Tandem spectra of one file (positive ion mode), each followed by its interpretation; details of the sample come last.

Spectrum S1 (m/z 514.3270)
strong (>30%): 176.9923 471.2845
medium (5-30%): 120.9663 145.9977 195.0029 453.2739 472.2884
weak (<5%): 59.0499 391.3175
Probably LPE O-20:2, C25H50NO6P, as [M+Na]+. Elutes at 38.7 min.
Peak assignments: 471.2845 = C23H45NaO6P+; 453.2739 = C23H43NaO5P+; 195.0029 = C3H9NaO6P+; 176.9923 = C3H7NaO5P+; 145.9977 = C2H6NNaO3P+

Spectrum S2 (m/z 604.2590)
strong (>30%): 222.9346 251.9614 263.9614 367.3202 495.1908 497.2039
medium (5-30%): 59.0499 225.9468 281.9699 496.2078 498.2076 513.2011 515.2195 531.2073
No confident formula. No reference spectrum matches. Elutes at 38.7 min.

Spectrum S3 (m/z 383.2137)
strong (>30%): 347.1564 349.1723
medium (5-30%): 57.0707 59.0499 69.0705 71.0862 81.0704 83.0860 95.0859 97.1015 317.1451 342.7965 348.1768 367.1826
Mass differences fit H2O + NH3 to 348.1768. By mass alone: 97.1015 C7H13+, 95.0859 C7H11+, 83.0860 C6H11+, 81.0704 C6H9+, 71.0862 C5H11+, 69.0705 C5H9+. No confident formula. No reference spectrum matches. Elutes at 38.7 min.

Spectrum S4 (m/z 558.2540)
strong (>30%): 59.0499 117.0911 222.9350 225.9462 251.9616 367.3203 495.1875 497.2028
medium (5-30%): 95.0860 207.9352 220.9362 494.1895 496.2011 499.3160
By mass alone: 117.0911 C6H13O2+, 95.0860 C7H11+. No confident formula. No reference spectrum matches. Elutes at 38.7 min.

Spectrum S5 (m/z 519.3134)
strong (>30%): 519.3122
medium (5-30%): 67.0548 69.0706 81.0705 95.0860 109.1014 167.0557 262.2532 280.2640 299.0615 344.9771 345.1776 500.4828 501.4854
Reads as siloxane background ion. This scan alone may not settle the call. Elutes at 38.7 min.

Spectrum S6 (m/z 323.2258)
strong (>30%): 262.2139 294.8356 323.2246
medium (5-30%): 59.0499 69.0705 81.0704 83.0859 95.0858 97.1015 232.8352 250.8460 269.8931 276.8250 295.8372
By mass alone: 97.1015 C7H13+, 95.0858 C7H11+, 83.0859 C6H11+, 81.0704 C6H9+, 69.0705 C5H9+. No confident formula. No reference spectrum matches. Elutes at 38.7 min.

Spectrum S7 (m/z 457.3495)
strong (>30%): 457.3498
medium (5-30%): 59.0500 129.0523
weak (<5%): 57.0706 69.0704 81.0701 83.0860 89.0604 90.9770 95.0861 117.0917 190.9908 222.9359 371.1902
Ion formula probably C24H50NaO6+. Elutes at 38.7 min.
Peak assignments: 457.3498 = C24H50NaO6+ precursor; 129.0523 = C4H10NaO3+; 117.0917 = C6H13O2+; 95.0861 = C7H11+; 83.0860 = C6H11+; 81.0701 = C6H9+; 69.0704 = C5H9+; 59.0500 = C3H7O+; 57.0706 = C4H9+

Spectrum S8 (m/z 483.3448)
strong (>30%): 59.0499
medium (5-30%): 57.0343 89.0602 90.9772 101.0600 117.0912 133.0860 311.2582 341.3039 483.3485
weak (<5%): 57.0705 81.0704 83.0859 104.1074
Ion formula probably C29H48NaO4+. Another ion of the same compound would help confirm this. Elutes at 38.7 min.
Peak assignments: 483.3485 = C29H48NaO4+ precursor; 311.2582 = C19H35O3+; 117.0912 = C6H13O2+; 101.0600 = C5H9O2+; 83.0859 = C6H11+; 81.0704 = C6H9+; 59.0499 = C3H7O+; 57.0705 = C4H9+; 57.0343 = C3H5O+

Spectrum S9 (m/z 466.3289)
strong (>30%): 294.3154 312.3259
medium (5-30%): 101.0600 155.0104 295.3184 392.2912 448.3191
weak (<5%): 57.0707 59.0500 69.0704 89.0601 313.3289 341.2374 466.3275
Ion C23H49NO6P+, likely [M+H]+ of C23H48NO6P; structure open. Class: Glycerophospholipids. Elutes at 38.7 min.
Peak assignments: 466.3275 = C23H49NO6P+ precursor; 448.3191 = C23H47NO5P+; 312.3259 = C20H42NO+; 294.3154 = C20H40N+; 155.0104 = C3H8O5P+; 101.0600 = C5H9O2+; 59.0500 = C3H7O+

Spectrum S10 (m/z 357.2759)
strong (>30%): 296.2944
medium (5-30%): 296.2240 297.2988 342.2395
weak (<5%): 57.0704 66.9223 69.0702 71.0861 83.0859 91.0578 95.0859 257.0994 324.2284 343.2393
Ion formula probably C22H38NaO2+. Another ion of the same compound would help confirm this. Much of the strong signal is not assigned to this ion. Elutes at 38.7 min.

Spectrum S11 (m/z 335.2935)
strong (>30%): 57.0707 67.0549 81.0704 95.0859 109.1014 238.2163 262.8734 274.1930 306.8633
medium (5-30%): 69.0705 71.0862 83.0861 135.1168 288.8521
By mass alone: 135.1168 C10H15+, 109.1014 C8H13+, 95.0859 C7H11+, 83.0861 C6H11+, 81.0704 C6H9+, 71.0862 C5H11+, 69.0705 C5H9+, 67.0549 C5H7+. No confident formula. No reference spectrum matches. Elutes at 38.7 min.

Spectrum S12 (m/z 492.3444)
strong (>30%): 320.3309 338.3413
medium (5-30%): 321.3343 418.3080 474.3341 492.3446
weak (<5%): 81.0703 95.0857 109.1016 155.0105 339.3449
Composition C25H51NO6P+; not identified further. Elutes at 38.7 min.

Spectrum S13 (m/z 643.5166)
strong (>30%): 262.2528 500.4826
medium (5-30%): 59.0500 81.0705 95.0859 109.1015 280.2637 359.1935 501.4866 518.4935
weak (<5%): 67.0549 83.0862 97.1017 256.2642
Tentatively CCCCCCCCCC=CCCC=CC(O)C(COP(=O)(O)CCN)NC(=O)CCCCCCCCCCCCCCC or a related isomer (C36H71N2O5P, [M+H]+). Class: Sphingolipids. Elutes at 38.8 min.
Peak assignments: 518.4935 = C34H64NO2+; 500.4826 = C34H62NO+; 280.2637 = C18H34NO+; 262.2528 = C18H32N+; 256.2642 = C16H34NO+; 109.1015 = C8H13+; 97.1017 = C7H13+; 95.0859 = C7H11+; 83.0862 = C6H11+; 81.0705 = C6H9+; 67.0549 = C5H7+; 59.0500 = C3H7O+
Chance of each structure for C36H71N2O5P [M+H]+: CCCCCCCCCC=CCCC=CC(O)C(COP(=O)(O)CCN)NC(=O)CCCCCCCCCCCCCCC 38%; something else 62%

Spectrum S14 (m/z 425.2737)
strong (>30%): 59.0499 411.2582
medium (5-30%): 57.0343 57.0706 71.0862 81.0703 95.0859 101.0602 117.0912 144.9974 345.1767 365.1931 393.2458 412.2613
Ion formula probably C20H41O9+. The call may need more than this one scan. Elutes at 38.8 min.

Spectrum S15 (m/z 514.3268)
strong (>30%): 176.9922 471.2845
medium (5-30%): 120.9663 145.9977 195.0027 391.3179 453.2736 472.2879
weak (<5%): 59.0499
Probably LPE O-20:2, C25H50NO6P, as [M+Na]+. Elutes at 38.8 min.
Peak assignments: 471.2845 = C23H45NaO6P+; 195.0027 = C3H9NaO6P+; 176.9922 = C3H7NaO5P+; 145.9977 = C2H6NNaO3P+

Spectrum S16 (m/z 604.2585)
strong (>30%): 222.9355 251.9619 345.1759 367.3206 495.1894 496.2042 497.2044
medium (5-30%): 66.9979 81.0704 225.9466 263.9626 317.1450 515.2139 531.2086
By mass alone: 81.0704 C6H9+. No confident formula. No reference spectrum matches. Elutes at 38.8 min.

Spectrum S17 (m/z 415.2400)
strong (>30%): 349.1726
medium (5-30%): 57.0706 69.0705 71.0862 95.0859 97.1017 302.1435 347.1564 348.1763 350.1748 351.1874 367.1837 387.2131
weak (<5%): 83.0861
By mass alone: 97.1017 C7H13+, 95.0859 C7H11+, 71.0862 C5H11+, 69.0705 C5H9+. No confident formula. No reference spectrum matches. Elutes at 38.8 min.

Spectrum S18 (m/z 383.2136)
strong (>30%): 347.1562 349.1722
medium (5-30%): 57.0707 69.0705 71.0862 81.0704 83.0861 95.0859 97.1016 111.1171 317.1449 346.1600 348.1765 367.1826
Mass differences fit H2O + NH3 to 348.1765. By mass alone: 111.1171 C8H15+, 97.1016 C7H13+, 95.0859 C7H11+, 83.0861 C6H11+, 81.0704 C6H9+, 71.0862 C5H11+, 69.0705 C5H9+. No confident formula. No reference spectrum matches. Elutes at 38.8 min.

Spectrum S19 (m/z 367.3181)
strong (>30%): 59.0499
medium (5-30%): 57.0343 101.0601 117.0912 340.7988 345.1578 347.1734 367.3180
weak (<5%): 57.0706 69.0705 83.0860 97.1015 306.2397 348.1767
By mass alone: 117.0912 C6H13O2+, 101.0601 C5H9O2+. No confident formula. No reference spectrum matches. Elutes at 38.8 min.

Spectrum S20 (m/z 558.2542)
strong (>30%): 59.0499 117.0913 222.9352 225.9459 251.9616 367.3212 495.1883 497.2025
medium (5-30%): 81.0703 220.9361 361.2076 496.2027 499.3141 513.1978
Mass differences fit C2H7N to 513.1978. By mass alone: 117.0913 C6H13O2+, 81.0703 C6H9+. No confident formula. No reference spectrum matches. Elutes at 38.8 min.

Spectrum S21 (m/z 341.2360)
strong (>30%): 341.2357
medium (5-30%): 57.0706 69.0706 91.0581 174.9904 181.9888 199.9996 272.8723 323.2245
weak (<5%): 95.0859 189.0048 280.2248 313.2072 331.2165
By mass alone: 95.0859 C7H11+, 69.0706 C5H9+. No confident formula. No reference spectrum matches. Elutes at 38.8 min.

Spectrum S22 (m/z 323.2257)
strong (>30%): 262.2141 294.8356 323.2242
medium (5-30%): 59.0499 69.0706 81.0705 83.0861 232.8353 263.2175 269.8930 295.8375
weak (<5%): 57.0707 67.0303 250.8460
By mass alone: 83.0861 C6H11+, 81.0705 C6H9+, 69.0706 C5H9+. No confident formula. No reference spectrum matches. Elutes at 38.8 min.

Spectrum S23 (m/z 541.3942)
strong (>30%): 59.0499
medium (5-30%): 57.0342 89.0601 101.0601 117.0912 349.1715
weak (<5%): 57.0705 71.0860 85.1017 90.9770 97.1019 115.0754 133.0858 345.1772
Tentatively PPG (9), CC(O)COC(C)COC(C)COC(C)COC(C)COC(C)COC(C)COC(C)COC(C)CO (C27H56O10, [M+H]+). Class: Organooxygen compounds. Elutes at 38.8 min.
Peak assignments: 345.1772 = C13H29O10+; 117.0912 = C6H13O2+; 101.0601 = C5H9O2+; 89.0601 = C4H9O2+; 71.0860 = C5H11+; 59.0499 = C3H7O+; 57.0342 = C3H5O+
Chance of each structure for C27H56O10 [M+H]+: PPG (9), CC(O)COC(C)COC(C)COC(C)COC(C)COC(C)COC(C)COC(C)COC(C)CO 61%; something else 39%

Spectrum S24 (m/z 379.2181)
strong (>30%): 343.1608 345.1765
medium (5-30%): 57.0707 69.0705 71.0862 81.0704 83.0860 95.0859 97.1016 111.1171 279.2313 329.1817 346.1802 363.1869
By mass alone: 111.1171 C8H15+, 97.1016 C7H13+, 95.0859 C7H11+, 83.0860 C6H11+, 81.0704 C6H9+, 71.0862 C5H11+, 69.0705 C5H9+. No confident formula. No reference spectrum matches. Elutes at 38.8 min.

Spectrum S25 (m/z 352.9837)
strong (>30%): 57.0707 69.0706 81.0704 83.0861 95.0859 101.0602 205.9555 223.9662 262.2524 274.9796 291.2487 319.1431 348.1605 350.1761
By mass alone: 101.0602 C5H9O2+, 95.0859 C7H11+, 83.0861 C6H11+, 81.0704 C6H9+, 69.0706 C5H9+. No confident formula. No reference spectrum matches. Elutes at 38.8 min.

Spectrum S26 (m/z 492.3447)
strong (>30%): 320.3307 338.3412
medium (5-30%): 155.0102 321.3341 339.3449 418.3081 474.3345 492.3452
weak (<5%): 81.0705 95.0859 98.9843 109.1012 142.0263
Composition C25H51NO6P+; not identified further. Elutes at 38.8 min.

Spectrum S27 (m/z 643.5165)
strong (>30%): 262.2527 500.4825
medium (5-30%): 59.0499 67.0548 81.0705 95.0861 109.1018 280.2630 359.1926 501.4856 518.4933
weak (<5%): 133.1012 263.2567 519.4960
Tentatively CCCCCCCCCC=CCCC=CC(O)C(COP(=O)(O)CCN)NC(=O)CCCCCCCCCCCCCCC or a related isomer (C36H71N2O5P, [M+H]+). Class: Sphingolipids. Elutes at 38.8 min.
Peak assignments: 518.4933 = C34H64NO2+; 500.4825 = C34H62NO+; 133.1012 = C10H13+; 109.1018 = C8H13+; 95.0861 = C7H11+; 81.0705 = C6H9+; 67.0548 = C5H7+; 59.0499 = C3H7O+
Chance of each structure for C36H71N2O5P [M+H]+: CCCCCCCCCC=CCCC=CC(O)C(COP(=O)(O)CCN)NC(=O)CCCCCCCCCCCCCCC 38%; something else 62%

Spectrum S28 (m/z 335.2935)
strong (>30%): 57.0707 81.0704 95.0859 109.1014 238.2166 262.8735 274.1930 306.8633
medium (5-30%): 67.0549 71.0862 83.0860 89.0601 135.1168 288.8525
By mass alone: 135.1168 C10H15+, 109.1014 C8H13+, 95.0859 C7H11+, 89.0601 C4H9O2+, 83.0860 C6H11+, 81.0704 C6H9+, 71.0862 C5H11+, 67.0549 C5H7+. Commonly read as 89.0601 (polyethylene glycol unit), though other structures fit. No confident formula. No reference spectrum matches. Elutes at 38.8 min.

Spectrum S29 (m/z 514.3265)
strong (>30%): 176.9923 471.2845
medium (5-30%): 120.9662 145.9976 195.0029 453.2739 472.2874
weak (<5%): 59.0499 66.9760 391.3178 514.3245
Probably LPE O-20:2, C25H50NO6P, as [M+Na]+. Elutes at 38.9 min.
Peak assignments: 514.3245 = C25H50NNaO6P+ precursor; 471.2845 = C23H45NaO6P+; 453.2739 = C23H43NaO5P+; 195.0029 = C3H9NaO6P+; 176.9923 = C3H7NaO5P+; 145.9976 = C2H6NNaO3P+; 59.0499 = C3H7O+

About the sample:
Organism: Bathymodiolus puteoserpentis
Acquired on: Q Exactive
Preparation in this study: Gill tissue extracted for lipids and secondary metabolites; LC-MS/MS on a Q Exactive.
This injection: material: gill tissue
Project: Bathymodiolus comp
Tags: metabolomics
Repository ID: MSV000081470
